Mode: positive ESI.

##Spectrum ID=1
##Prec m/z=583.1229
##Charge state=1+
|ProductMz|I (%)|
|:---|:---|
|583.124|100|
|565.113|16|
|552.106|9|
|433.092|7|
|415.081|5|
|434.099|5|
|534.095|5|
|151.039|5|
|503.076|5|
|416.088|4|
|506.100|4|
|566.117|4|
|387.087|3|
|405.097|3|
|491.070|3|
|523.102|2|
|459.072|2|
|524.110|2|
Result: Best ion formula, uncertain: C32H23O11+. Eluted at 385 s.
Annotated peaks: 583.124 C32H23O11+ (precursor) | 565.113 C32H21O10+ (loss of H2O) | 552.106 C31H20O10+• | 534.095 C31H18O9+• | 524.110 C30H20O9+• | 523.102 C30H19O9+ (loss of C2H4O2) | 506.100 C30H18O8+• | 459.072 C25H15O9+ | 434.099 C24H18O8+• | 433.092 C24H17O8+ | 416.088 C24H16O7+• | 415.081 C24H15O7+ | 405.097 C23H17O7+ | 387.087 C23H15O6+ | 151.039 C8H7O3+

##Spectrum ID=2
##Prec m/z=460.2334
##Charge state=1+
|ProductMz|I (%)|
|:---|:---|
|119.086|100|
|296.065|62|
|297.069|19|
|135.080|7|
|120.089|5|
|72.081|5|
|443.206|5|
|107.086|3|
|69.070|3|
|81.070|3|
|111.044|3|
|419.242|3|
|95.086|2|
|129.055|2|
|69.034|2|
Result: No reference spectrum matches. Formula: undetermined. Fragments with one fitting formula: 135.080 C9H11O+, 119.086 C9H11+, 72.081 C4H10N+. Eluted at 377 s.

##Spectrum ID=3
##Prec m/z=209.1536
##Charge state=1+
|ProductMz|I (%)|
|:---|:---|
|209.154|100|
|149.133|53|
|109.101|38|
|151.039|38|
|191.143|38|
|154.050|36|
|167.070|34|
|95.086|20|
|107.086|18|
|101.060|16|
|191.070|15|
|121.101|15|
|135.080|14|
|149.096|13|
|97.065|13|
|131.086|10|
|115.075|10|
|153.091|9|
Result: Likely formula C13H20O2 ([M+H]+, ion C13H21O2+). Eluted at 336 s.
Annotated peaks: 209.154 C13H21O2+ (precursor) | 191.143 C13H19O+ (loss of H2O) | 153.091 C9H13O2+ (loss of C4H8) | 149.133 C11H17+ (loss of C2H4O2) | 149.096 C10H13O+ (loss of C3H8O) | 135.080 C9H11O+ (loss of C4H10O) | 131.086 C10H11+ (loss of C3H10O2) | 121.101 C9H13+ (loss of C4H8O2) | 115.075 C6H11O2+ (loss of C7H10) | 109.101 C8H13+ | 107.086 C8H11+ | 101.060 C5H9O2+ | 97.065 C6H9O+ | 95.086 C7H11+

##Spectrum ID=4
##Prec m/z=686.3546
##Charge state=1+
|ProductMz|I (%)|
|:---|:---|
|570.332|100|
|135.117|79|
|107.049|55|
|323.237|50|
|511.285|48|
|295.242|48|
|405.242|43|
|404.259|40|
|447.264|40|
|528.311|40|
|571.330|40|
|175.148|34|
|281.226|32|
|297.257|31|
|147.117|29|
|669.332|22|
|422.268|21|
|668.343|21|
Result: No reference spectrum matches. Formula: undetermined. Neutral losses: H2O to 668.343. Fragments with one fitting formula: 147.117 C11H15+, 135.117 C10H15+, 107.049 C7H7O+. Eluted at 394 s.

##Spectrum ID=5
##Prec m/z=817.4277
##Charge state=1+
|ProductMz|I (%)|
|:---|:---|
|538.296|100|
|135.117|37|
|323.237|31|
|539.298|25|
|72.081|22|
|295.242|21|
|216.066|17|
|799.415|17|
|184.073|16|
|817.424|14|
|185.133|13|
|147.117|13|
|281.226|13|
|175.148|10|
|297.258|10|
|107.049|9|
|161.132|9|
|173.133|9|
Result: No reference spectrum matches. Formula: undetermined. Fragments with one fitting formula: 173.133 C13H17+, 161.132 C12H17+, 147.117 C11H15+, 135.117 C10H15+, 107.049 C7H7O+, 72.081 C4H10N+. Eluted at 391 s.

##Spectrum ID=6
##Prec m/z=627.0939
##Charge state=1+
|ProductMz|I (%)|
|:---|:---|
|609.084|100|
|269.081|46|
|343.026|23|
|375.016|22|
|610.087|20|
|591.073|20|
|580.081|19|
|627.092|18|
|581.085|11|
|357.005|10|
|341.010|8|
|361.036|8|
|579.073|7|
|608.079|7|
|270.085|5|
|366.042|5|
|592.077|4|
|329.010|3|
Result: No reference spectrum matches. Formula: undetermined. Neutral losses: H2O to 609.084, 2 H2O to 591.073. Eluted at 348 s.

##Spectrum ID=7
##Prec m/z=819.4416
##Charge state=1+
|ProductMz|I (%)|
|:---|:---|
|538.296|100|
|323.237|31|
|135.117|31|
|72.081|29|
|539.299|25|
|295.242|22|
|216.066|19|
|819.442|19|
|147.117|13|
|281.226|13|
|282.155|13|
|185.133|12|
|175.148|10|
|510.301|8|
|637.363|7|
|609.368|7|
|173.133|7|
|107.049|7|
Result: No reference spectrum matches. Formula: undetermined. Fragments with one fitting formula: 173.133 C13H17+, 147.117 C11H15+, 135.117 C10H15+, 107.049 C7H7O+, 72.081 C4H10N+. Eluted at 384 s.

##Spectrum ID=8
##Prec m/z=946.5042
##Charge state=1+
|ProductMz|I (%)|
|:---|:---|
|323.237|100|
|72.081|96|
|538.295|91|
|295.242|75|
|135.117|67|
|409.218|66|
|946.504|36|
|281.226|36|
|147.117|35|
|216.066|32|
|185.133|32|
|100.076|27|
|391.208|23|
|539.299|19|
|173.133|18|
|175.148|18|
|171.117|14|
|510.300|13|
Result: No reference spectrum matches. Formula: undetermined. Fragments with one fitting formula: 173.133 C13H17+, 171.117 C13H15+, 147.117 C11H15+, 135.117 C10H15+, 100.076 C5H10NO+, 72.081 C4H10N+. Eluted at 403 s.

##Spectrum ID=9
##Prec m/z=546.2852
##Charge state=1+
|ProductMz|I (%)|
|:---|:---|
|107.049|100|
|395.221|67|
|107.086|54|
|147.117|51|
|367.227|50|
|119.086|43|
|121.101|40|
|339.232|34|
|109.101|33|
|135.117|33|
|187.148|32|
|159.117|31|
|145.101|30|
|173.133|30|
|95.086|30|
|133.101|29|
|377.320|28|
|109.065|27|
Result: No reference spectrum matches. Candidate ion formulas, none certain: C33H40NO6+, score 0.79. If C33H40NO6+: fragments: 395.221 C25H31O4+, 367.227 C24H31O3+, 339.232 C23H31O2+, 187.148 C14H19+, 173.133 C13H17+, 159.117 C12H15+, 147.117 C11H15+, 145.101 C11H13+, 135.117 C10H15+, 133.101 C10H13+, 121.101 C9H13+, 119.086 C9H11+, 109.101 C8H13+, 109.065 C7H9O+, 107.086 C8H11+, 107.049 C7H7O+, 95.086 C7H11+. Eluted at 403 s.

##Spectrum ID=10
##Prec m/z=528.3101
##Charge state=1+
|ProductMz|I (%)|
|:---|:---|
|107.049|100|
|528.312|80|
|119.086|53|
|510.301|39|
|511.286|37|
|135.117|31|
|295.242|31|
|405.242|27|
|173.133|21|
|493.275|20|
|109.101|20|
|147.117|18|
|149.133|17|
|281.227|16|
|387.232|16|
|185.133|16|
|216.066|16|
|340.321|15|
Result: Best ion formula, uncertain: C34H42NO4+. Eluted at 389 s.
Annotated peaks: 528.312 C34H42NO4+ (precursor) | 510.301 C34H40NO3+ (loss of H2O) | 493.275 C34H37O3+ (loss of H2O + NH3) | 405.242 C27H33O3+ | 387.232 C27H31O2+ | 295.242 C22H31+ | 281.227 C21H29+ | 216.066 C12H10NO3+ | 185.133 C14H17+ | 173.133 C13H17+ | 149.133 C11H17+ | 147.117 C11H15+ | 135.117 C10H15+ | 119.086 C9H11+ | 109.101 C8H13+ | 107.049 C7H7O+
Ranked candidates for C34H41NO4 [M+H]+: Phomapyrrolidone B, CC1=CC2(C)C(=C(C)C3C4CC(C)CC(C)C4C4Oc5ccc(cc5)CC5C(O)=NC(=O)C5C(=O)C2C43)C1C: 0.38 | CC1=CC2(C)C(=C(C)C3C4CC(C)CC(C)C4C4Oc5ccc(cc5)CC5(O)C=C(C(=O)C2C43)C(O)=N5)C1C: 0.09 | something else: 0.53

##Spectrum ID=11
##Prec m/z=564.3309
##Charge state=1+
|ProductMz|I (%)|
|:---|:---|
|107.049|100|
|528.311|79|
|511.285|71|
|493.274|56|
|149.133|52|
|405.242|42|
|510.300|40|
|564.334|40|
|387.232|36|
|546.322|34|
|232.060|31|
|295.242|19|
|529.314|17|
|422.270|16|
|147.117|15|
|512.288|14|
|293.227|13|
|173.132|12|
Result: Best ion formula, uncertain: C34H46NO6+. Another ion of the same compound would help confirm this. Eluted at 389 s.
Annotated peaks: 564.334 C34H46NO6+ (precursor) | 546.322 C34H44NO5+ (loss of H2O) | 528.311 C34H42NO4+ (loss of 2 H2O) | 511.285 C34H39O4+ (loss of 2 H2O + NH3) | 510.300 C34H40NO3+ (loss of 3 H2O) | 493.274 C34H37O3+ (loss of H9NO3) | 422.270 C27H36NO3+ | 405.242 C27H33O3+ | 387.232 C27H31O2+ | 295.242 C22H31+ | 293.227 C22H29+ | 232.060 C12H10NO4+ | 173.132 C13H17+ | 149.133 C11H17+ | 147.117 C11H15+ | 107.049 C7H7O+

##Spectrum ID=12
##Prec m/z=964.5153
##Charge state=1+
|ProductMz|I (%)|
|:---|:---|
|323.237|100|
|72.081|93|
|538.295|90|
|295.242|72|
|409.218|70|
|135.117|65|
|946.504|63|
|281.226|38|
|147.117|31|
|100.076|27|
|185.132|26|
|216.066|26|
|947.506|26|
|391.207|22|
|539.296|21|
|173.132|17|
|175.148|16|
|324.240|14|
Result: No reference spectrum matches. Formula: undetermined. Neutral losses: H2O to 946.504. Fragments with one fitting formula: 173.132 C13H17+, 147.117 C11H15+, 135.117 C10H15+, 100.076 C5H10NO+, 72.081 C4H10N+. Eluted at 404 s.

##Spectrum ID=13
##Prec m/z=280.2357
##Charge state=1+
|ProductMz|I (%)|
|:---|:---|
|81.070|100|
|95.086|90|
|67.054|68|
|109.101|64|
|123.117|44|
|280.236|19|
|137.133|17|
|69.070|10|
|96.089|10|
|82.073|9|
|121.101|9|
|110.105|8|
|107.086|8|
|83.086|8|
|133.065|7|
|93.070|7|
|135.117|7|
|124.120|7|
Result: Ion formula C18H31O2+; adduct and structure open. Likely class: Fatty Acyls. The selected precursor is its M+1 isotope peak. Eluted at 379 s.

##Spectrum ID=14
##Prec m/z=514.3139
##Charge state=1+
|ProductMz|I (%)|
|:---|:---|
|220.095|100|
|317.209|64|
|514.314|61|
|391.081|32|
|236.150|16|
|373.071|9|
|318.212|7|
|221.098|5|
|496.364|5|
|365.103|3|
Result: Best ion formula, uncertain: C28H45NNaO6+. Another ion of the same compound would help confirm this. Eluted at 340 s.
Annotated peaks: 514.314 C28H45NNaO6+ (precursor) | 317.209 C18H30NaO3+ | 236.150 C10H22NO5+ | 220.095 C10H15NNaO3+

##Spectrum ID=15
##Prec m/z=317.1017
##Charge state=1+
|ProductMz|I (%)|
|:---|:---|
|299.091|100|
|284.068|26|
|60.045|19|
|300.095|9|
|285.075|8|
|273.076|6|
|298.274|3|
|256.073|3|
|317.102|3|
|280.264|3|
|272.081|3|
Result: Likely formula C17H16O6 ([M+H]+, ion C17H17O6+). Eluted at 346 s.
Annotated peaks: 317.102 C17H17O6+ (precursor) | 299.091 C17H15O5+ (loss of H2O) | 284.068 C16H12O5+• | 273.076 C15H13O5+ (loss of C2H4O)

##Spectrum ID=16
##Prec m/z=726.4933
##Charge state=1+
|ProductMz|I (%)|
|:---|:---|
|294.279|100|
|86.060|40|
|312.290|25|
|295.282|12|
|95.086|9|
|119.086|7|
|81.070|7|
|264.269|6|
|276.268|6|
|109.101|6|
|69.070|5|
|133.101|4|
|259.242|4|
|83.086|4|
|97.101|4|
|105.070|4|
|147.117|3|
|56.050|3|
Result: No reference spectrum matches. Candidate ion formulas, none certain: C43H68NO8+, score 0.52. If C43H68NO8+: main product ions: 312.290 C19H38NO2+, 294.279 C19H36NO+, 276.268 C19H34N+, 264.269 C18H34N+, 259.242 C19H31+, 133.101 C10H13+, 119.086 C9H11+, 109.101 C8H13+, 95.086 C7H11+, 86.060 C4H8NO+, 83.086 C6H11+, 81.070 C6H9+, 69.070 C5H9+. Eluted at 363 s.

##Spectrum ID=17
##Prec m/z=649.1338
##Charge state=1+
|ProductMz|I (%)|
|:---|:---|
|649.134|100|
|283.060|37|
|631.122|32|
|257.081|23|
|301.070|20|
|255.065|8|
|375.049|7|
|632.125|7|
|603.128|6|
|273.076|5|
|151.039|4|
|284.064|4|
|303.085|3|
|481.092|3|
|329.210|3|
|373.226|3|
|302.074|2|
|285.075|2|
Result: Best ion formula, uncertain: C36H25O12+. Eluted at 362 s.
Annotated peaks: 649.134 C36H25O12+ (precursor) | 631.122 C36H23O11+ (loss of H2O) | 603.128 C35H23O10+ (loss of CH2O2) | 481.092 C28H17O8+ | 375.049 C21H11O7+ | 301.070 C16H13O6+ | 285.075 C16H13O5+ | 283.060 C16H11O5+ | 273.076 C15H13O5+ | 257.081 C15H13O4+ | 255.065 C15H11O4+ | 151.039 C8H7O3+

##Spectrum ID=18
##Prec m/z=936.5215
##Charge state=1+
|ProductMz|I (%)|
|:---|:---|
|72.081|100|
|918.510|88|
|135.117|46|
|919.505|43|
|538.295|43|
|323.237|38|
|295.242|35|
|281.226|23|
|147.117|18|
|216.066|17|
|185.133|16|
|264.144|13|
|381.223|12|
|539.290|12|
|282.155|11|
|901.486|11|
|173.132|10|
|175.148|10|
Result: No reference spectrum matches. Formula: undetermined. Neutral losses: H2O to 918.510, H2O + NH3 to 901.486. Fragments with one fitting formula: 173.132 C13H17+, 147.117 C11H15+, 135.117 C10H15+, 72.081 C4H10N+. Eluted at 364 s.

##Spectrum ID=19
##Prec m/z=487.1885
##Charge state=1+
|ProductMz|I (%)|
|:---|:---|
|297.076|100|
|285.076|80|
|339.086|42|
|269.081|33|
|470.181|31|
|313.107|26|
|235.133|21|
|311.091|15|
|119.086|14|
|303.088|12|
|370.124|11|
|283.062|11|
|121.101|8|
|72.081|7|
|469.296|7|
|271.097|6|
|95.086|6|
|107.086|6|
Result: Best ion formula, uncertain: C28H32KO5+. Another ion of the same compound would help confirm this. Eluted at 347 s.
Annotated peaks: 313.107 C18H17O5+ | 311.091 C18H15O5+ | 297.076 C17H13O5+ | 285.076 C16H13O5+ | 271.097 C16H15O4+ | 269.081 C16H13O4+ | 235.133 C14H19O3+ | 121.101 C9H13+ | 119.086 C9H11+ | 107.086 C8H11+ | 95.086 C7H11+

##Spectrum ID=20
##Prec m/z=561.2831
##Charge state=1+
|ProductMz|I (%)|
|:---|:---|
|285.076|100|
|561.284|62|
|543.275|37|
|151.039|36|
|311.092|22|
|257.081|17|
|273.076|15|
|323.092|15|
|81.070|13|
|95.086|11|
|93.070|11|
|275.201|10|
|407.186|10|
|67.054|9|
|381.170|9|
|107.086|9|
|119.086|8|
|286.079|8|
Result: Best ion formula, uncertain: C34H41O7+. Another ion of the same compound would help confirm this. Eluted at 400 s.
Annotated peaks: 561.284 C34H41O7+ (precursor) | 543.275 C34H39O6+ (loss of H2O) | 407.186 C25H27O5+ | 381.170 C23H25O5+ | 323.092 C19H15O5+ | 311.092 C18H15O5+ | 285.076 C16H13O5+ | 275.201 C18H27O2+ | 273.076 C15H13O5+ | 257.081 C15H13O4+ | 151.039 C8H7O3+ | 119.086 C9H11+ | 107.086 C8H11+ | 95.086 C7H11+ | 93.070 C7H9+ | 81.070 C6H9+ | 67.054 C5H7+

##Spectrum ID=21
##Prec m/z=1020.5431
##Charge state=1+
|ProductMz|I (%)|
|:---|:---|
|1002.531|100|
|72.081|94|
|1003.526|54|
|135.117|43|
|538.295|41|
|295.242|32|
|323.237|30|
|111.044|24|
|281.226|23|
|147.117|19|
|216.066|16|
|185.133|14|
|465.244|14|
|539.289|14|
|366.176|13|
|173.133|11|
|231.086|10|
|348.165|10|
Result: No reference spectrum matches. Formula: undetermined. Neutral losses: H2O to 1002.531. Fragments with one fitting formula: 173.133 C13H17+, 147.117 C11H15+, 135.117 C10H15+, 111.044 C6H7O2+, 72.081 C4H10N+. Eluted at 400 s.

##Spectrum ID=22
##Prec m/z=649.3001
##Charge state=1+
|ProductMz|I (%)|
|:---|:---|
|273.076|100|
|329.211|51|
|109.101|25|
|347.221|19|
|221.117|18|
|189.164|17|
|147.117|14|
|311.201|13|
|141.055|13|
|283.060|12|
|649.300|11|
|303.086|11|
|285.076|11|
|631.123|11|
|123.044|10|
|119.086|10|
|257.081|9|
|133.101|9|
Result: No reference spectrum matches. Candidate ion formulas, none certain: C37H45O10+, score 0.56. The first would be C37H44O10 as [M+H]+. If C37H45O10+: peaks explained: 347.221 C21H31O4+, 329.211 C21H29O3+, 311.201 C21H27O2+, 303.086 C16H15O6+, 285.076 C16H13O5+, 283.060 C16H11O5+, 273.076 C15H13O5+, 257.081 C15H13O4+, 221.117 C13H17O3+, 189.164 C14H21+, 147.117 C11H15+, 141.055 C7H9O3+, 133.101 C10H13+, 123.044 C7H7O2+, 119.086 C9H11+, 109.101 C8H13+. Eluted at 366 s.

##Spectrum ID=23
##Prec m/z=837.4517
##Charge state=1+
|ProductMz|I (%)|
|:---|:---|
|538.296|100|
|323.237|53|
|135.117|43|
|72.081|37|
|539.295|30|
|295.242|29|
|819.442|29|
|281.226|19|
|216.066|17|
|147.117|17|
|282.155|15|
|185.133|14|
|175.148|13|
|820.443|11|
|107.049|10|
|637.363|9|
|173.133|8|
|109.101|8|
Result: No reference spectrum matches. Formula: undetermined. Neutral losses: H2O to 819.442. Fragments with one fitting formula: 173.133 C13H17+, 147.117 C11H15+, 135.117 C10H15+, 109.101 C8H13+, 107.049 C7H7O+, 72.081 C4H10N+. Eluted at 383 s.

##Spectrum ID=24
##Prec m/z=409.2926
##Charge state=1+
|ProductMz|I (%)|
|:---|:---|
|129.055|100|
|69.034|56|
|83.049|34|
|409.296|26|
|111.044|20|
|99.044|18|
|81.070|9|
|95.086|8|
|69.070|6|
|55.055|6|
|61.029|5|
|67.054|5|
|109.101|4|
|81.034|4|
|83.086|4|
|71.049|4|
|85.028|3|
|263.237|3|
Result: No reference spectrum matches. Candidate ion formulas, none certain: C22H42NaO5+, score 0.10. Fragments with one fitting formula: 129.055 C6H9O3+, 111.044 C6H7O2+, 99.044 C5H7O2+, 95.086 C7H11+, 83.049 C5H7O+, 81.070 C6H9+, 69.070 C5H9+, 69.034 C4H5O+, 67.054 C5H7+, 61.029 C2H5O2+, 55.055 C4H7+. Eluted at 405 s.

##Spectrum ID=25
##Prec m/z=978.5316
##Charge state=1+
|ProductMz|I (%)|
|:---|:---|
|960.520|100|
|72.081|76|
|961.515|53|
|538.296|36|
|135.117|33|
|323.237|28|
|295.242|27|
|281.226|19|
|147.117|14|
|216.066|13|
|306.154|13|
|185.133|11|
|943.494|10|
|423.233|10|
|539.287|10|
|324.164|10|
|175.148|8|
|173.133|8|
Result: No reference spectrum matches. Formula: undetermined. Neutral losses: H2O to 960.520, H2O + NH3 to 943.494. Fragments with one fitting formula: 173.133 C13H17+, 147.117 C11H15+, 135.117 C10H15+, 72.081 C4H10N+. Eluted at 377 s.

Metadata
Sample origin: Alternaria
Instrument: Q Exactive
Sample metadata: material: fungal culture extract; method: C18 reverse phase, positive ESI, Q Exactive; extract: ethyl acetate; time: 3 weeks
Project: Chemical and Genetic Fungal Diversity
MassIVE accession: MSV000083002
